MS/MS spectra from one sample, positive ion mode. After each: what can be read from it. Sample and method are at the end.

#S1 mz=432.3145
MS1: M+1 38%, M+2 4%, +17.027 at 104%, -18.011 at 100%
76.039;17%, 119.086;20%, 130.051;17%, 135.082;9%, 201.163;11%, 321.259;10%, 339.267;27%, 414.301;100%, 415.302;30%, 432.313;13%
Ion formula probably C26H42NO4+. This ion alone may not settle the call. Confidence 0.56. Elutes at 302 s. Collision energy 20.

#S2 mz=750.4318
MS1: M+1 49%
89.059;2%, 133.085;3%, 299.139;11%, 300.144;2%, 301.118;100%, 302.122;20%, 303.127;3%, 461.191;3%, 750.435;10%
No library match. Tentative formulas, best first: C38H66NNaO10P+ (score 0.11, explains 100%). Elutes at 305 s. Collision energy 20.

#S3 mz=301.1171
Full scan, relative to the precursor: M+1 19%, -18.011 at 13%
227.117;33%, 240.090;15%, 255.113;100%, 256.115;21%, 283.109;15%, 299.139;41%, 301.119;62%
Ion formula probably C16H17N2O4+. Confidence 0.70. Elutes at 300 s. Collision energy 20.

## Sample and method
Organism: Homo sapiens
Mass spectrometer: Bruker Impact II QqTOF
Study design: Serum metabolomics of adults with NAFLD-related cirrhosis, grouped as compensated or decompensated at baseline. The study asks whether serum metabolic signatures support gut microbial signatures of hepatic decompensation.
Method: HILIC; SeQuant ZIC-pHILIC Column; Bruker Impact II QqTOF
Material: serum
Clinical group: decompensated NAFLD-related cirrhosis
This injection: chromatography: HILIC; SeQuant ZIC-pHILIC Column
Dataset: Cirrhosis-related metabolomics study
Repository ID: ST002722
